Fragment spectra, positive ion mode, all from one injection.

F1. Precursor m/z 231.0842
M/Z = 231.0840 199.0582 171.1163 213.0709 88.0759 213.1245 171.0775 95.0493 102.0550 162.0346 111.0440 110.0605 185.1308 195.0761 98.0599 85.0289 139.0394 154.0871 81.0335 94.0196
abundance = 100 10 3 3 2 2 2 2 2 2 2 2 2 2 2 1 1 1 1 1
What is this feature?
The ion is C8H16NaO6+. A better scan would help confirm this. tR 56 s.

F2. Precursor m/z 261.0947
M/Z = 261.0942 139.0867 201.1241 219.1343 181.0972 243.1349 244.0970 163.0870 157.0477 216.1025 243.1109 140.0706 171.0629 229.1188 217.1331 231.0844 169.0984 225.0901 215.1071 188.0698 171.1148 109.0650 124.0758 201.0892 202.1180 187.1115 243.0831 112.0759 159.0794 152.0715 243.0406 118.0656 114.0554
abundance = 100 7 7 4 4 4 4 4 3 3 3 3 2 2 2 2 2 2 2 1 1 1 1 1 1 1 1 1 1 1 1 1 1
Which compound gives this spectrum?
Best ion formula, uncertain: C9H18NaO7+. A better scan would help confirm this. tR 57 s.

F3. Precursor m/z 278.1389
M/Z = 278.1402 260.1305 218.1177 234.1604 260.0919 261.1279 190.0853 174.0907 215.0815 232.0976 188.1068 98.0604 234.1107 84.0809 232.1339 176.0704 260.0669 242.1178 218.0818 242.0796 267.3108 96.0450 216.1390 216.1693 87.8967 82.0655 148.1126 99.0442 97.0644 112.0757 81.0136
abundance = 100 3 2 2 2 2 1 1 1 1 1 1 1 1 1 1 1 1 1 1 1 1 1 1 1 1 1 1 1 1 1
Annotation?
Best ion formula, uncertain: C15H20NO4+. tR 60 s.

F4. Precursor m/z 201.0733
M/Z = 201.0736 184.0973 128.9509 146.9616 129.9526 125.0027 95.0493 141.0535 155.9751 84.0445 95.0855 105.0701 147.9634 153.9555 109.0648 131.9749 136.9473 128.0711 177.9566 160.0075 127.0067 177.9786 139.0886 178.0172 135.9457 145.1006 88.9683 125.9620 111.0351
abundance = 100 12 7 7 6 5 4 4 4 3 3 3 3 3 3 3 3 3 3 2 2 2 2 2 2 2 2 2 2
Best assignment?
Best ion formula, uncertain: C7H14NaO5+. The call may need more than this one scan. tR 60 s.

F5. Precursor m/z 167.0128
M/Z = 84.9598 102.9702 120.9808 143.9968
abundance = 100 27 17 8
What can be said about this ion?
Reads as inorganic or metal-containing ion. tR 64 s.

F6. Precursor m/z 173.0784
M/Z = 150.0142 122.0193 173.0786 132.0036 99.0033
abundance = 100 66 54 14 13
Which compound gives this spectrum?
Best ion formula, uncertain: C6H14NaO4+. A better scan would help confirm this. Much of the strong signal is not assigned to this ion. tR 67 s.

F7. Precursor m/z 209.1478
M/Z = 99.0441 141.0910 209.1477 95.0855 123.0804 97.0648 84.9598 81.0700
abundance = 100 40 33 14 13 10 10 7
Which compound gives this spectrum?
No formula scored well. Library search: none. tR 69 s.

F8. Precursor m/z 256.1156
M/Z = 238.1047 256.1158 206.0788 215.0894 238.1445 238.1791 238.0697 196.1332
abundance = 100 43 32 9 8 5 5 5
label = [C10H17NNaO4+ loss of H2O] [C10H19NNaO5+ (precursor)] - [C8H16NaO5+ loss of C2H3N] - - - -
Best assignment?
Best ion formula, uncertain: C10H19NNaO5+. tR 69 s.

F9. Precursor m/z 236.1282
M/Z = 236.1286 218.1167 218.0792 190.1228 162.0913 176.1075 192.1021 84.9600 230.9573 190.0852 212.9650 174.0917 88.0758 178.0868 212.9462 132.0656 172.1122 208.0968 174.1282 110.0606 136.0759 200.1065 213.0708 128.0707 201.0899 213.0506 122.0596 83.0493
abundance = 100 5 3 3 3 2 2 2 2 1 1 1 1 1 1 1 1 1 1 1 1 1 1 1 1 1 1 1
label = [C13H18NO3+ (precursor)] - - [C12H16NO+ loss of CH2O2] [C10H12NO+ loss of C3H6O2] [C11H14NO+ loss of C2H4O2] [C11H14NO2+ loss of C2H4O] - - - - [C11H12NO+ loss of C2H6O2] [C4H10NO+] [C10H12NO2+ loss of C3H6O] - [C5H10NO3+] [C12H14N+ loss of CH2O2 + H2O] [C11H14NO3+ loss of C2H4] [C12H16N+ loss of CH2O3] [C6H8NO+] [C8H10NO+] [C13H14NO+ loss of 2 H2O] - [C6H10NO2+] - - [C7H8NO+] [C5H7O+]
Which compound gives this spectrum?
The ion is C13H18NO3+. tR 72 s.
Ranked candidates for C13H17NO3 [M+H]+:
  Virosine B, O=C1C=C2CC3C(O)CC2(O1)C1CCCCN31: 0.16
  O=C1C=C2CC(O)C3CC2(O1)C1CCCCN31: 0.04
  O=C1C=C2C(O)CC3CC2(O1)C1CCCCN31: 0.03
  other: 0.77

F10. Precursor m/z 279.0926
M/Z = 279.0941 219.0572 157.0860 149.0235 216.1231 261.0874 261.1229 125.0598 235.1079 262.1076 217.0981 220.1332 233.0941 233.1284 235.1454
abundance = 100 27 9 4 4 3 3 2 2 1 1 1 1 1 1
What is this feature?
The ion is C18H16OP+. tR 72 s.

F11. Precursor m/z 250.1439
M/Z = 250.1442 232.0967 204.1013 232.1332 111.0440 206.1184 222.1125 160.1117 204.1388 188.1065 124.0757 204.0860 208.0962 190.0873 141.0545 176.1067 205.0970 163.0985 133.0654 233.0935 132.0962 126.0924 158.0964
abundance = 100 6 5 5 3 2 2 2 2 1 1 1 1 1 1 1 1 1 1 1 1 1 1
label = [C14H20NO3+ (precursor)] - [C12H14NO2+ loss of C2H6O] [C14H18NO2+ loss of H2O] [C6H7O2+] [C12H16NO2+ loss of C2H4O] [C12H16NO3+ loss of C2H4] [C11H14N+ loss of C3H6O3] [C13H18NO+ loss of CH2O2] [C12H14NO+ loss of C2H6O2] [C7H10NO+] - [C11H14NO3+ loss of C3H6] [C11H12NO2+ loss of C3H8O] [C7H9O3+] [C11H14NO+ loss of C3H6O2] - [C10H13NO+•] [C9H9O+] - - [C7H12NO+] [C11H12N+ loss of C3H8O3]
Identity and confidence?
The ion is C14H20NO3+. tR 73 s.

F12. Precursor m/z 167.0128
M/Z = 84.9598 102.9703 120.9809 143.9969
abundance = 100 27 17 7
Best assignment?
Reads as inorganic or metal-containing ion. tR 107 s.

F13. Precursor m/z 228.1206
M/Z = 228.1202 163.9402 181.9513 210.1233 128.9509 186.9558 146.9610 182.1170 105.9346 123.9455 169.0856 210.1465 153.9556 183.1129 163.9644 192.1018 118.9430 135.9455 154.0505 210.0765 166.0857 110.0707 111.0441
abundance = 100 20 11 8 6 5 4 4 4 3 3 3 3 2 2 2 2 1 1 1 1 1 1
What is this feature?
The ion is C9H19NNaO4+. Another ion of the same compound would help confirm this. tR 110 s.

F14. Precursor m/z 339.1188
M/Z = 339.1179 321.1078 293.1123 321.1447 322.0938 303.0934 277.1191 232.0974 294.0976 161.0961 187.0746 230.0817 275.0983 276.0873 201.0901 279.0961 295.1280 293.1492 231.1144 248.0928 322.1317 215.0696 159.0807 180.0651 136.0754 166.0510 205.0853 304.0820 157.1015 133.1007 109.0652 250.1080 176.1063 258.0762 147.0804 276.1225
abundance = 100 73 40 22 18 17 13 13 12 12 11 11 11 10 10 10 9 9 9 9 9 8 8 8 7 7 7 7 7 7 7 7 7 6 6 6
label = [C15H19N2O7+ (precursor)] [C15H17N2O6+ loss of H2O] - - - - [C14H17N2O4+ loss of CH2O3] [C13H14NO3+] [C14H16NO6+ loss of CH3NO] [C11H13O+] [C12H11O2+] [C13H12NO3+] - [C14H14NO5+ loss of CH5NO2] - - - - - [C13H14NO4+ loss of C2H5NO3] - [C13H11O3+] [C11H11O+] [C9H10NO3+] [C8H10NO+] - [C12H13O3+] [C15H14NO6+ loss of H2O + NH3] [C12H13+] [C10H13+] [C7H9O+] [C13H16NO4+ loss of C2H3NO3] [C11H14NO+] [C14H12NO4+ loss of CH7NO3] [C10H11O+] -
Identity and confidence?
Best ion formula, uncertain: C15H19N2O7+. tR 110 s.

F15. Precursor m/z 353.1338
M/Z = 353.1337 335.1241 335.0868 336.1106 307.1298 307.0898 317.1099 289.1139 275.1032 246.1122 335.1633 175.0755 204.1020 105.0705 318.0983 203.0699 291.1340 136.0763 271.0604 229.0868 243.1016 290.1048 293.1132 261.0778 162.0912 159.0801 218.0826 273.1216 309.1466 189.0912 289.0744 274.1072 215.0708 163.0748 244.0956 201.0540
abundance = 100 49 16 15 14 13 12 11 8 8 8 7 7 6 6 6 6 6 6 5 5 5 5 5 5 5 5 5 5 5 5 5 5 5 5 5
label = [C16H21N2O7+ (precursor)] [C16H19N2O6+ loss of H2O] - - [C15H19N2O5+ loss of CH2O2] - - - [C14H15N2O4+ loss of C2H6O3] [C14H16NO3+] - [C11H11O2+] [C12H14NO2+] [C8H9+] [C16H16NO6+ loss of H2O + NH3] [C12H11O3+] [C15H19N2O4+ loss of CH2O3] [C8H10NO+] [C15H11O5+ loss of CH10N2O2] [C14H13O3+] [C15H15O3+] - [C14H17N2O5+ loss of C2H4O2] - [C10H12NO+] [C11H11O+] - [C12H19NO6+•] - [C12H13O2+] - [C15H16NO4+ loss of CH5NO3] [C13H11O3+] [C10H11O2+] - [C12H9O3+]
Identity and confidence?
Best ion formula, uncertain: C16H21N2O7+. A better scan would help confirm this. tR 112 s.

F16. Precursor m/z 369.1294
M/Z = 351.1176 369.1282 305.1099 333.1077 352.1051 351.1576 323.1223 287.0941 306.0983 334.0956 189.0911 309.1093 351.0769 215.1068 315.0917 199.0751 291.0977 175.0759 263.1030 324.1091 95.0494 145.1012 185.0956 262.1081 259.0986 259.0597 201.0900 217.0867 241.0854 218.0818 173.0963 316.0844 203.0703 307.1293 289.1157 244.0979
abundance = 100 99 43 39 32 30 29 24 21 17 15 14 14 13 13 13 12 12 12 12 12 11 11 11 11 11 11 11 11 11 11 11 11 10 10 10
label = - [C16H21N2O8+ (precursor)] [C12H19NO8+•] [C16H17N2O6+ loss of 2 H2O] - - - - [C15H16NO6+ loss of CH5NO2] - [C12H13O2+] [C14H17N2O6+ loss of C2H4O2] - [C14H15O2+] - [C13H11O2+] [C14H15N2O5+ loss of C2H6O3] [C11H11O2+] [C13H15N2O4+] - [C6H7O+] [C11H13+] [C13H13O+] [C14H16NO4+] - [C14H11O5+] - [C13H13O3+] [C15H13O3+] [C12H12NO3+] [C12H13O+] - [C12H11O3+] [C15H19N2O5+ loss of CH2O3] [C12H19NO7+•] [C14H14NO3+]
Which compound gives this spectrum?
Ion C16H21N2O8+, likely [M+H]+ of C16H20N2O8; structure open. A better scan would help confirm this. tR 122 s.

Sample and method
Source given for the study: environmental samples
MS platform: Q Exactive
This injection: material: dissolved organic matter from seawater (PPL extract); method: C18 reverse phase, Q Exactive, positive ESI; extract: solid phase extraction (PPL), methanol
Title: Lab ETNP 2017 and 2018
